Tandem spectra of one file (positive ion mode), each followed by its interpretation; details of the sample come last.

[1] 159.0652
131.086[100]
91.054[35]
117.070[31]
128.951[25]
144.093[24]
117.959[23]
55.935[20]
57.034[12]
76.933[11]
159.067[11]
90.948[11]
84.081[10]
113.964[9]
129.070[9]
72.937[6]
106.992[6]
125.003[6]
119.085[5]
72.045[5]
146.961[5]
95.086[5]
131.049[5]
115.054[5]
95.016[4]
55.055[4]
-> By mass alone: 91.054 C7H7+, 57.034 C3H5O+. No confident formula. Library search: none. tR 2.7 min.

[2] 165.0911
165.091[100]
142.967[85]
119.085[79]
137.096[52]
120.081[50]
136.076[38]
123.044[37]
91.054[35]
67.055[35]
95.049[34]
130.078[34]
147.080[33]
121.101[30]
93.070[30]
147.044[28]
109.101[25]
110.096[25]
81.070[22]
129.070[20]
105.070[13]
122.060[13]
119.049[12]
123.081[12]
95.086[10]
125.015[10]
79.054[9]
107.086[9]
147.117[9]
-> Precursor loses H2O to 147.080, CO to 137.096, C3H6 to 123.044, CH2O2 to 119.085. By mass alone: 137.096 C9H13O+, 136.076 C8H10NO+, 123.081 C8H11O+, 123.044 C7H7O2+, 122.060 C7H8NO+, 121.101 C9H13+, 120.081 C8H10N+, 119.085 C9H11+, 109.101 C8H13+, 107.086 C8H11+, 105.070 C8H9+, 95.086 C7H11+, 95.049 C6H7O+, 93.070 C7H9+, 91.054 C7H7+, 81.070 C6H9+, 79.054 C6H7+, 67.055 C5H7+. No confident formula. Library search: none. tR 2.6 min.

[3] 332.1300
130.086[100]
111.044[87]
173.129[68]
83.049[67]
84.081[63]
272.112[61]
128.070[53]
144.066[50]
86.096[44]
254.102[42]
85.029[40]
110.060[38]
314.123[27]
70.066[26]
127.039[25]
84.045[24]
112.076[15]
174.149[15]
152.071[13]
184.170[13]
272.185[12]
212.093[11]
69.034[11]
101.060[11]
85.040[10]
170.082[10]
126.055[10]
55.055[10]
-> By mass alone: 174.149 C9H20NO2+, 170.082 C8H12NO3+, 152.071 C8H10NO2+, 144.066 C6H10NO3+, 130.086 C6H12NO2+, 127.039 C6H7O3+, 126.055 C6H8NO2+, 112.076 C6H10NO+, 111.044 C6H7O2+, 110.060 C6H8NO+, 101.060 C5H9O2+, 86.096 C5H12N+, 85.040 C3H5N2O+, 85.029 C4H5O2+, 84.081 C5H10N+, 84.045 C4H6NO+, 83.049 C5H7O+, 70.066 C4H8N+, 69.034 C4H5O+, 55.055 C4H7+. No confident formula. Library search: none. tR 2.8 min.

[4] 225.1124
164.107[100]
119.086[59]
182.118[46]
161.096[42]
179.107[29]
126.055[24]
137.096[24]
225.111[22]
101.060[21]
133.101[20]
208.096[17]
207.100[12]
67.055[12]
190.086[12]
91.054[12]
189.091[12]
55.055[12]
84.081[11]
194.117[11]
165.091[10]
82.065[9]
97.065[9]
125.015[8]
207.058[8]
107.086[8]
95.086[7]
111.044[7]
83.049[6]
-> Precursor loses 2 H2O to 189.091, CH2O2 to 179.107, CH2O2 + H2O to 161.096. By mass alone: 165.091 C10H13O2+, 164.107 C10H14NO+, 137.096 C9H13O+, 133.101 C10H13+, 119.086 C9H11+, 111.044 C6H7O2+, 107.086 C8H11+, 101.060 C5H9O2+, 97.065 C6H9O+, 95.086 C7H11+, 91.054 C7H7+, 84.081 C5H10N+, 83.049 C5H7O+, 82.065 C5H8N+, 67.055 C5H7+, 55.055 C4H7+. No confident formula. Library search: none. tR 2.7 min.

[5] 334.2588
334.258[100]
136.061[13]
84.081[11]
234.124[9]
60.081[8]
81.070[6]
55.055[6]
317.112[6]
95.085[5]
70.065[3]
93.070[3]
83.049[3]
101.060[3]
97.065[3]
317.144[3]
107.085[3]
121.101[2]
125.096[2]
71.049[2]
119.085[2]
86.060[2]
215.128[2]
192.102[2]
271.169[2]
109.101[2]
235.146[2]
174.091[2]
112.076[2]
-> By mass alone: 125.096 C8H13O+, 121.101 C9H13+, 119.085 C9H11+, 112.076 C6H10NO+, 109.101 C8H13+, 107.085 C8H11+, 101.060 C5H9O2+, 97.065 C6H9O+, 95.085 C7H11+, 93.070 C7H9+, 86.060 C4H8NO+, 84.081 C5H10N+, 83.049 C5H7O+, 81.070 C6H9+, 71.049 C4H7O+, 70.065 C4H8N+, 60.081 C3H10N+, 55.055 C4H7+. No confident formula. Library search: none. tR 2.6 min.

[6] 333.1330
272.185[100]
149.060[87] "C9H9O2+"
297.111[57] "C18H17O4+ (2 H2O lost)"
279.101[42] "C18H15O3+ (3 H2O lost)"
123.044[41] "C7H7O2+"
187.075[30] "C12H11O2+"
111.044[25] "C6H7O2+"
273.189[23]
128.071[22]
205.086[20] "C12H13O3+"
83.049[20] "C5H7O+"
145.065[19] "C10H9O+"
272.113[18]
101.060[16] "C5H9O2+"
85.029[15] "C4H5O2+"
137.096[15] "C9H13O+"
240.171[14]
144.065[14]
255.102[13] "C16H15O3+ (C2H6O3 lost)"
236.164[12]
254.102[11]
100.076[11]
333.138[9]
84.081[9]
161.060[9] "C10H9O2+"
110.060[8]
84.044[8]
179.070[8] "C10H11O3+"
-> Ion formula probably C18H21O6+. tR 2.7 min.

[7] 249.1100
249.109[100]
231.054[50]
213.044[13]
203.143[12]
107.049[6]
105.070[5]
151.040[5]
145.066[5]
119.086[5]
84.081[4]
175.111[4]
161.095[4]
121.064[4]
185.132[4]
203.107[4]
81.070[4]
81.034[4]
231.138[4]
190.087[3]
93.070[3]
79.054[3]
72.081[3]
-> Ion formula probably C12H18NaO4+. This ion alone may not settle the call. tR 2.7 min.

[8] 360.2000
128.071[100] "C6H10NO2+"
174.076[69] "C7H12NO4+"
156.065[59] "C7H10NO3+"
360.200[22] "C17H30NO7+ precursor"
101.060[10] "C5H9O2+"
84.081[8] "C5H10N+"
126.091[7] "C7H12NO+"
342.228[7]
70.065[6] "C4H8N+"
314.196[5] "C16H28NO5+ (CH2O2 lost)"
86.096[5] "C5H12N+"
324.217[4]
144.102[3]
295.201[2]
129.074[2]
100.075[2]
-> Likely formula C17H29NO7 ([M+H]+, ion C17H30NO7+). tR 2.7 min.

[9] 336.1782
221.115[100] "C11H18NaO3+"
150.053[54] "C6H9NNaO2+"
336.176[40] "C16H27NNaO5+ precursor"
178.122[32] "C11H16NO+"
138.053[30] "C5H9NNaO2+"
84.081[25] "C5H10N+"
72.081[19] "C4H10N+"
144.139[9] "C8H18NO+"
143.118[9]
70.066[8] "C4H8N+"
160.113[8] "C11H14N+"
86.097[8] "C5H12N+"
100.076[8] "C5H10NO+"
129.102[6]
116.071[6] "C5H10NO2+"
318.173[6]
145.190[5]
128.071[5] "C6H10NO2+"
317.148[5]
119.085[4] "C9H11+"
67.055[4]
62.048[4]
-> Ion formula probably C16H27NNaO5+. tR 2.7 min.

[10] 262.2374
262.237[100] "C14H32NO3+ precursor"
81.070[5] "C6H9+"
245.118[4]
141.128[4] "C9H17O+"
84.081[3] "C5H10N+"
71.086[3] "C5H11+"
70.065[3] "C4H8N+"
199.114[2]
217.122[2]
60.081[2] "C3H10N+"
95.086[2] "C7H11+"
164.196[2]
123.116[2] "C9H15+"
136.075[2]
137.066[2]
161.093[2]
-> Ion formula probably C14H32NO3+. tR 2.6 min.
Possible structures for C14H28O3 [M+NH4]+ (probability): 8-hydroxytetradecanoic acid, CCCCCCC(O)CCCCCCC(=O)O 0.09; 2-hydroxyethyl dodecanoate, CCCCCCCCCCCC(=O)OCCO 0.08; CCCCCCCCC(O)CCCCC(=O)O 0.06; 9-hydroxymyristic acid, CCCCCC(O)CCCCCCCC(=O)O 0.04; 12-hydroxymyristic acid, CCC(O)CCCCCCCCCCC(=O)O 0.04; something else 0.69

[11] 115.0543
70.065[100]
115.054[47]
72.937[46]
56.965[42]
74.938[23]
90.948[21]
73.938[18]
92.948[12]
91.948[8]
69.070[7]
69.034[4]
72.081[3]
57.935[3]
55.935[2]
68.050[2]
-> No confident formula. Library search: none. tR 2.7 min.

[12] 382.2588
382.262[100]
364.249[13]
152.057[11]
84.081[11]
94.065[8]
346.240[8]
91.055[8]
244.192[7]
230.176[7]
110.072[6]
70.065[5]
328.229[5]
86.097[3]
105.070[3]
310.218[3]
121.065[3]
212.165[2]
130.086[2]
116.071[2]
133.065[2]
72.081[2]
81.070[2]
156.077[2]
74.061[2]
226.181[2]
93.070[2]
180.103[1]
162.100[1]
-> Precursor loses H2O to 364.249, 3 H2O to 328.229. By mass alone: 156.077 C6H10N3O2+, 130.086 C6H12NO2+, 121.065 C8H9O+, 116.071 C5H10NO2+, 105.070 C8H9+, 94.065 C6H8N+, 93.070 C7H9+, 91.055 C7H7+, 86.097 C5H12N+, 84.081 C5H10N+, 81.070 C6H9+, 74.061 C3H8NO+, 72.081 C4H10N+, 70.065 C4H8N+. No confident formula. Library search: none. tR 2.7 min.

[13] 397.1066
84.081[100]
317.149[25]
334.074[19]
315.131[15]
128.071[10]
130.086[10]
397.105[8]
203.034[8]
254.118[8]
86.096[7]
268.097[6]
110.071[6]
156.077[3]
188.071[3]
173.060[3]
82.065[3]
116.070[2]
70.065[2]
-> Precursor loses SO3 to 317.149. By mass alone: 130.086 C6H12NO2+, 128.071 C6H10NO2+, 110.071 C5H8N3+, 86.096 C5H12N+, 84.081 C5H10N+. Ranked ion formulas (unconfirmed): C17H21N2O7S+ (85% of fragment height). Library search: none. tR 2.8 min.

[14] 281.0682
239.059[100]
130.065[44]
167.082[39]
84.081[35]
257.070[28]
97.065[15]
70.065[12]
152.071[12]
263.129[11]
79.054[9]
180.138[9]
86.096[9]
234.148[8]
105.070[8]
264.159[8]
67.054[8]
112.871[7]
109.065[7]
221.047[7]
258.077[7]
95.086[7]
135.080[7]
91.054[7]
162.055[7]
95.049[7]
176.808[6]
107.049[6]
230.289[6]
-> Precursor loses C2H2O to 239.059. By mass alone: 167.082 C8H11N2O2+, 152.071 C8H10NO2+, 130.065 C9H8N+, 109.065 C7H9O+, 107.049 C7H7O+, 105.070 C8H9+, 97.065 C6H9O+, 95.086 C7H11+, 95.049 C6H7O+, 91.054 C7H7+, 84.081 C5H10N+, 79.054 C6H7+, 70.065 C4H8N+, 67.054 C5H7+. Ranked ion formulas (unconfirmed): C13H14ClN2O3+ (71% of fragment height). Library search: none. tR 2.8 min.

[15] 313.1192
126.055[100] "C6H8NO2+"
313.117[75] "C17H17N2O4+ precursor"
188.071[46] "C11H10NO2+"
184.060[33] "C8H10NO4+"
146.060[28] "C9H8NO+"
138.055[21] "C7H8NO2+"
295.096[16]
123.044[16] "C7H7O2+"
243.065[14] "C14H11O4+ (C3H6N2 lost)"
294.170[11]
111.044[8] "C6H7O2+"
130.065[7] "C9H8N+"
84.081[7] "C5H10N+"
154.086[4] "C8H12NO2+"
170.061[4] "C11H8NO+"
70.065[4]
276.160[4]
140.070[4]
295.204[3]
116.071[3]
280.073[3]
110.060[3]
283.097[3]
147.044[3]
136.039[3]
173.060[3]
82.065[3]
144.081[2]
-> Likely formula C17H16N2O4 ([M+H]+, ion C17H17N2O4+). tR 2.8 min.
Possible structures for C17H16N2O4 [M+H]+ (probability): Calipyridone C, Cc1cc(O)cc(=O)n1C(Cc1c[nH]c2ccccc12)C(=O)O 0.18; 2-(2,6-dihydroxyanilino)-3-(1H-indol-3-yl)propanoic acid, O=C(O)C(Cc1c[nH]c2ccccc12)Nc1c(O)cccc1O 0.06; Cc1ccc(C(=O)NC(Cc2c[nH]c3ccccc23)C(=O)O)o1 0.05; something else 0.71

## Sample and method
Organism or sample type: Mus musculus
Instrument: Q Exactive
Sample: time: surgery; extract: methanol-water (1:1); strain: C57BL/6N; method: C18 reverse phase, positive mode, Q Exactive; material: stool; latitude and longitude as deposited: 42.06 N, 87.67 W; treatment: BBS (control); sleep: ad libitum
Data set: ONR Primary - Stool
